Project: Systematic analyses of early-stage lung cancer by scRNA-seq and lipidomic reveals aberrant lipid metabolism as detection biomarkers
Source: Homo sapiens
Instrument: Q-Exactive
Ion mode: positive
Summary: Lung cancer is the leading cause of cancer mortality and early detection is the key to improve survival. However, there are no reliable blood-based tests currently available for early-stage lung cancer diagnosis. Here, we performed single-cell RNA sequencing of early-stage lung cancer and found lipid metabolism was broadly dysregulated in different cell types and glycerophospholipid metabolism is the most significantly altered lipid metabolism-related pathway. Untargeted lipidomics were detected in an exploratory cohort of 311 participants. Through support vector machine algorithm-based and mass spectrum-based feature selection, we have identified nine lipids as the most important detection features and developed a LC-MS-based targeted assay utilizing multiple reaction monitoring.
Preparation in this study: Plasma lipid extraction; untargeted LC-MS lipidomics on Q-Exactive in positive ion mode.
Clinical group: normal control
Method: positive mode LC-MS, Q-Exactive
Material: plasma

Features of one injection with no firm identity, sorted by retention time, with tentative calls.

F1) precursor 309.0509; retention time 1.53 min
- 127.016 100 C2H8O4P+ (C5H11O5P lost)
- 183.042 21 C5H12O5P+ (C2H7O4P lost)
- 82.990 21 H4O3P+
- 83.050 17 C5H7O+
- 245.079 16
- 227.068 13 C7H16O6P+ (H3O3P lost)
- 71.050 9 C4H7O+
- 135.021 7 C4H8O3P+ (C3H11O6P lost)
- 309.051 6 C7H19O9P2+ precursor
- 153.031 4 C4H10O4P+ (C3H9O5P lost)
Call: Tentative composition C7H19O9P2+. (p = 0.58).
Ranked candidates for C7H18O9P2 [M+H]+: COP(=O)(OC)OCC(CO)(CO)COP(O)O (in silico) 0.14; other 0.86

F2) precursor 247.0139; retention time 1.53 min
- 183.042 100
- 229.003 60 C5H11O6P2+ (H2O lost)
- 165.031 38 C5H10O4P+ (H3O3P lost)
- 117.011 32
- 82.990 23 H4O3P+ (C5H9O4P lost)
- 247.014 21 C5H13O7P2+ precursor
- 83.050 20 C5H7O+ (H6O6P2 lost)
- 84.961 17
- 124.087 12
- 147.021 10 C5H8O3P+ (H5O4P lost)
Call: Likely formula C5H12O7P2 ([M+H]+, ion C5H13O7P2+). (p = 0.90)

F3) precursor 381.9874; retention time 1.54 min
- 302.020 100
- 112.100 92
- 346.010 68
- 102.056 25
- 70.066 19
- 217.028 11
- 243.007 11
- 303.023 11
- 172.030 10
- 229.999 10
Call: Likely iron adduct ion: FeC13H12NO9+. (p = 0.62)

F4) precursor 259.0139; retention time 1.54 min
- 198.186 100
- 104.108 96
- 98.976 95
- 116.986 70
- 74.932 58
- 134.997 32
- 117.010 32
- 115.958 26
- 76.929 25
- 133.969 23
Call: No formula scored well. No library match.

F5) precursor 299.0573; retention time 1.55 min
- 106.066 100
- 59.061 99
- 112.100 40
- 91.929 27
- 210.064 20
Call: Low-mass fragments fit 106.066 C7H8N+, 59.061 C2H7N2+. No formula scored well. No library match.

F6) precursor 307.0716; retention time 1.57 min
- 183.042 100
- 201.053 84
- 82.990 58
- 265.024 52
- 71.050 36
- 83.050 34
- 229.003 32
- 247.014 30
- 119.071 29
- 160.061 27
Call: Mass differences fit C3H6 to 265.024. Low-mass fragments fit 119.071 C5H11O3+. No formula scored well. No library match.

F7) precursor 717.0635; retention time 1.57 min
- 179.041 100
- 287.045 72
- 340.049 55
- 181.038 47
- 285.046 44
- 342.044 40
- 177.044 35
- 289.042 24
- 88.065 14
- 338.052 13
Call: No formula scored well. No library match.

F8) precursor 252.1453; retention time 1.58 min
- 104.108 100 C5H14NO+ (C5H8O5 lost)
- 116.144 70 C7H18N+ (C3H4O6 lost)
- 252.144 67 C10H22NO6+ precursor
- 102.128 19 C6H16N+ (C4H6O6 lost)
- 132.102 17 C6H14NO2+ (C4H8O4 lost)
- 60.082 4 C3H10N+ (C7H12O6 lost)
- 73.029 4 C3H5O2+ (C7H17NO4 lost)
- 105.111 4
- 173.002 4
Call: Likely formula C10H22NO6 ([M]+, ion C10H22NO6+). This scan alone may not settle the call. (p = 0.73).
Ranked candidates for C10H22NO6 [M]+: C[N+](C)(C)CCOC(=O)C(O)C(O)C(O)CO (in silico) 0.14; other 0.86

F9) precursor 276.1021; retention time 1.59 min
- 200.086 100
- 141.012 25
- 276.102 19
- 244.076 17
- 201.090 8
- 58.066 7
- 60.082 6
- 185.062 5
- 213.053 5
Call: Low-mass fragments fit 60.082 C3H10N+, 58.066 C3H8N+. Tentative formulas, best first: C10H18N3O4S+, score 0.28. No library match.

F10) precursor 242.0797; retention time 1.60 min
- 184.074 100
- 86.097 21 C5H12N+ (C2H5O6P lost)
- 242.079 15 C7H17NO6P+ precursor
- 98.976 8
- 102.128 8 C6H16N+ (CHO6P lost)
- 116.986 7
- 134.997 5
Call: Tentative composition C7H17NO6P+. (p = 0.75).
Ranked candidates for C7H17NO6P [M+H]+: C[N+](C)(C)CCOP(=O)(O)OCC(=O)O 0.38; other 0.62

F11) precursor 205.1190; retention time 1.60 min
- 160.061 100 C6H10NO4+ (C2H7N lost)
- 85.029 45 C4H5O2+ (C4H12N2O2 lost)
- 205.118 20 C8H17N2O4+ precursor
- 149.024 18
- 60.082 6 C3H10N+ (C5H7NO4 lost)
- 161.064 6
- 145.050 5 C6H9O4+ (C2H8N2 lost)
- 86.033 5
- 116.071 4 C5H10NO2+ (C3H7NO2 lost)
Call: Tentative composition C8H17N2O4+. The call may need more than this one scan. (p = 0.61)

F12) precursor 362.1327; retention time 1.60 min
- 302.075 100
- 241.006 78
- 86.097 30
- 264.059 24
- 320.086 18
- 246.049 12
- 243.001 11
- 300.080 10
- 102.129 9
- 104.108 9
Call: Mass differences fit C3H6 to 320.086. Low-mass fragments fit 104.108 C5H14NO+, 102.129 C6H16N+, 86.097 C5H12N+. No formula scored well. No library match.

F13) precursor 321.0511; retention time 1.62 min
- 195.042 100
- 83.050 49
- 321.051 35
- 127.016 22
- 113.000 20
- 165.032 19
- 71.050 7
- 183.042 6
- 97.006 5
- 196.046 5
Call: Tentative formulas, best first: C8H19O9P2+, score 0.40. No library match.

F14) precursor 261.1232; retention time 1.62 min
- 261.124 100 C14H17N2O3+ precursor
- 102.092 44 C5H12NO+ (C9H5NO2 lost)
- 183.042 28
- 158.060 24 C10H8NO+ (C4H9NO2 lost)
- 229.003 20
- 165.032 14 C7H5N2O3+ (C7H12 lost)
- 117.011 11
- 58.066 11 C3H8N+
- 123.117 10
- 85.029 8 C4H5O2+ (C10H12N2O lost)
Call: Tentative composition C14H17N2O3+. This scan alone may not settle the call. (p = 0.77)

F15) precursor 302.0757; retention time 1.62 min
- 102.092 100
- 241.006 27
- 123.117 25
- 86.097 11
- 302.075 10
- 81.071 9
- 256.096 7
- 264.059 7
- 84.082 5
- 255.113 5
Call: Low-mass fragments fit 86.097 C5H12N+, 84.082 C5H10N+, 81.071 C6H9+. Tentative formulas, best first: C13H21BrNO2+, score 0.31. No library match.

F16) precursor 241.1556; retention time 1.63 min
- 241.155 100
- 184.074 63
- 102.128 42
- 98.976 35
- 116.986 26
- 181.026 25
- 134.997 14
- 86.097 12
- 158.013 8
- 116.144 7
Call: Low-mass fragments fit 116.144 C7H18N+, 102.128 C6H16N+, 86.097 C5H12N+. No formula scored well. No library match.

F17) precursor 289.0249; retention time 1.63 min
- 83.050 100 C5H7O+
- 289.024 63 C7H15O8P2+ precursor
- 165.032 23 C5H10O4P+ (C2H5O4P lost)
- 183.042 17 C5H12O5P+ (C2H3O3P lost)
- 113.000 12 CH6O4P+ (C6H9O4P lost)
- 127.016 12 C2H8O4P+ (C5H7O4P lost)
- 88.113 12
- 247.014 11 C5H13O7P2+ (C2H2O lost)
- 229.003 9 C5H11O6P2+ (C2H4O2 lost)
- 177.031 8 C6H10O4P+ (CH5O4P lost)
Call: [M+H]+ of C7H14O8P2; a weak lead is COP1(=O)OCC2(CO1)COP(=O)(OC)OC2 or something close to it. (p = 0.51).
Ranked candidates for C7H14O8P2 [M+H]+: COP1(=O)OCC2(CO1)COP(=O)(OC)OC2 0.40; other 0.60

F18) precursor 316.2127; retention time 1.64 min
- 102.092 100 C5H12NO+
- 316.212 55 C16H30NO5+ precursor
- 123.117 23 C9H15+ (C7H15NO5 lost)
- 81.071 9 C6H9+
- 62.061 6 C2H8NO+
- 115.039 6 C5H7O3+
- 84.082 5 C5H10N+
- 103.095 5
- 128.107 4 C7H14NO+ (C9H16O4 lost)
Call: Likely formula C16H29NO5 ([M+H]+, ion C16H30NO5+). Class: Fatty Acyls. (p = 0.90).
Ranked candidates for C16H29NO5 [M+H]+: COC(=O)CCC(=O)OCCN1C(C)(C)CC(O)CC1(C)C 0.11; CC1(C)CC(OC(=O)CCCC(=O)O)CC(C)(C)N1CCO (in silico) 0.03; COC(=O)CCC(=O)OC1CC(C)(C)N(CCO)C(C)(C)C1 (in silico) 0.03; other 0.83

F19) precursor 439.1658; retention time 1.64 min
- 207.092 100
- 88.113 23 C5H14N+
- 192.082 15 C14H10N+
- 235.098 13
- 208.095 12
- 180.081 10 C13H10N+
- 206.084 10
- 385.178 10 C22H21N6O+ (H3ClO lost)
- 421.155 9 C22H22ClN6O+ (H2O lost)
- 375.138 7
Call: [M+H]+ of C22H23ClN6O2; a weak lead is CC(O)CCc1nc(Cl)c(CO)n1Cc1ccc(-c2ccccc2-c2nn[nH]n2)cc1 or something close to it. (p = 0.52).
Ranked candidates for C22H23ClN6O2 [M+H]+: CC(O)CCc1nc(Cl)c(CO)n1Cc1ccc(-c2ccccc2-c2nn[nH]n2)cc1 0.41; CCCC(O)c1nc(Cl)c(CO)n1Cc1ccc(-c2ccccc2-c2nn[nH]n2)cc1 0.06; other 0.53

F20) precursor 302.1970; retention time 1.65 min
- 102.092 100 C5H12NO+
- 302.197 70 C15H28NO5+ precursor
- 123.117 27 C9H15+ (C6H13NO5 lost)
- 81.071 10 C6H9+
- 102.129 9 C6H16N+
- 255.113 6
- 88.113 6 C5H14N+
- 62.061 6 C2H8NO+
- 59.061 5
- 84.082 5 C5H10N+
Call: [M+H]+ of C15H27NO5; best candidate, uncertain: CC1(C)CC(OC(=O)CCC(=O)O)CC(C)(C)N1CCO. (p = 0.62).
Ranked candidates for C15H27NO5 [M+H]+: CC1(C)CC(OC(=O)CCC(=O)O)CC(C)(C)N1CCO 0.62; CC1(C)CC(O)CC(C)(C)N1CCOC(=O)CCC(=O)O 0.05; CCON1C(C)(C)CC(OC(=O)CCC(=O)O)CC1(C)C 0.04; CC(O)N1C(C)(C)CC(OC(=O)CCC(=O)O)CC1(C)C 0.03; other 0.26

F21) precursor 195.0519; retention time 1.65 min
- 151.062 100 C6H7N4O+ (CO2 lost)
- 133.051 13 C6H5N4+ (CH2O3 lost)
- 124.051 11 C5H6N3O+ (C2HNO2 lost)
- 89.060 7
- 108.056 7 C5H6N3+ (C2HNO3 lost)
- 152.066 4
- 195.052 4 C7H7N4O3+ precursor
- 136.043 4
Call: Likely formula C7H6N4O3 ([M+H]+, ion C7H7N4O3+). Class: Imidazopyrimidines. (p = 0.85).
Ranked candidates for C7H6N4O3 [M+H]+: Cn1cnc2ncn(C(=O)O)c(=O)c21 (in silico) 0.12; Cn1cnc2c(=O)n(C(=O)O)cnc21 (in silico) 0.04; other 0.84

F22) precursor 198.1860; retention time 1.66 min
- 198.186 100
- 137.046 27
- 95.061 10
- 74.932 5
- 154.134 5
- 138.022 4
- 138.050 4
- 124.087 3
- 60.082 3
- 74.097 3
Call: Tentative composition C12H24NO+. The call may need more than this one scan.

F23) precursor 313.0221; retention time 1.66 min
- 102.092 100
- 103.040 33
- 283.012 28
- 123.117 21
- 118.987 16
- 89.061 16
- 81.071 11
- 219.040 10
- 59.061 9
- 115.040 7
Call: Mass differences fit CH2O to 283.012. Low-mass fragments fit 115.040 C5H7O3+, 103.040 C4H7O3+, 89.061 C4H9O2+, 81.071 C6H9+, 59.061 C2H7N2+. No formula scored well. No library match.

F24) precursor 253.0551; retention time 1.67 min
- 114.056 100 C5H8NO2+ (C2H2N3NaO3 lost)
- 116.144 34
- 210.049 26 C6H9N3NaO4+ (HNCO lost)
- 211.033 17 C6H8N2NaO5+ (CH2N2 lost)
- 103.040 8 C4H7O3+ (C3H3N4NaO2 lost)
- 253.054 8 C7H10N4NaO5+ precursor
- 82.030 8 C4H4NO+ (C3H6N3NaO4 lost)
- 102.128 7
- 194.049 6
Call: Likely formula C7H10N4O5 ([M+Na]+, ion C7H10N4NaO5+). This ion alone may not settle the call. (p = 0.72)

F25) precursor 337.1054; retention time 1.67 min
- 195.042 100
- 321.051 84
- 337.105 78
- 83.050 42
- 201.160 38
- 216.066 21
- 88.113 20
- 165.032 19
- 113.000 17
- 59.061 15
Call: Tentative composition C15H22KO6+. This ion alone may not settle the call.

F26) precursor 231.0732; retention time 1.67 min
- 156.041 100 C5H6N3O3+ (C2H5NO2 lost)
- 157.025 65 C5H5N2O4+ (C2H6N2O lost)
- 171.040 49 C6H7N2O4+ (CH4N2O lost)
- 203.103 41
- 102.056 37 C4H8NO2+ (C3H3N3O3 lost)
- 116.071 33 C5H10NO2+ (C2HN3O3 lost)
- 86.024 21 C3H4NO2+ (C4H7N3O3 lost)
- 85.029 21 C4H5O2+ (C3H6N4O3 lost)
- 113.035 19 C4H5N2O2+ (C3H6N2O3 lost)
- 75.045 17 C3H7O2+ (C4H4N4O3 lost)
Call: Likely formula C7H10N4O5 ([M+H]+, ion C7H11N4O5+). (p = 0.78).
Ranked candidates for C7H10N4O5 [M+H]+: 4,5-dimethoxy-7,9-dihydro-3H-purine-2,6,8-trione, COC12NC(=O)NC(=O)C1(OC)NC(=O)N2 0.36; other 0.64

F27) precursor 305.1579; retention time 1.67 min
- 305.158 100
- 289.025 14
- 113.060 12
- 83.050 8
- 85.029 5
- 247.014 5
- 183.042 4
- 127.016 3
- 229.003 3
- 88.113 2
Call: Low-mass fragments fit 88.113 C5H14N+, 85.029 C4H5O2+. No formula scored well. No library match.

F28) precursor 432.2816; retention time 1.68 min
- 89.060 100 C4H9O2+
- 133.086 52 C6H13O3+
- 415.254 50 C18H39O10+ (NH3 lost)
- 177.113 17 C8H17O4+
- 59.061 11
- 416.256 9
- 87.045 7 C4H7O2+
- 88.113 5
- 185.099 5
- 114.067 5
Call: Likely Nonaethylene glycol, OCCOCCOCCOCCOCCOCCOCCOCCOCCO (C18H38O10, [M+NH4]+). Class: Organooxygen compounds. (p = 0.86).
Ranked candidates for C18H38O10 [M+NH4]+: Nonaethylene glycol, OCCOCCOCCOCCOCCOCCOCCOCCOCCO 0.86; other 0.14

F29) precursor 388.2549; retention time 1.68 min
- 89.061 100 C4H9O2+
- 371.228 54 C16H35O9+ (NH3 lost)
- 133.086 51 C6H13O3+
- 177.113 18 C8H17O4+
- 253.055 10
- 59.061 10
- 159.028 9
- 88.113 9
- 372.231 9
- 210.049 7
Call: Likely Octaethylene glycol, OCCOCCOCCOCCOCCOCCOCCOCCO (C16H34O9, [M+NH4]+). Class: Organooxygen compounds. (p = 0.89).
Ranked candidates for C16H34O9 [M+NH4]+: Octaethylene glycol, OCCOCCOCCOCCOCCOCCOCCOCCO 0.89; other 0.11

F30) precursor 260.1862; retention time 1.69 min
- 102.092 100 C5H12NO+ (C8H14O3 lost)
- 260.186 86 C13H26NO4+ precursor
- 183.042 36
- 123.117 26 C9H15+ (C4H11NO4 lost)
- 229.003 25
- 160.097 24 C7H14NO3+ (C6H12O lost)
- 158.060 18
- 165.032 18
- 117.011 13
- 81.071 9 C6H9+ (C7H17NO4 lost)
Call: Tentative composition C13H26NO4+. (p = 0.53)
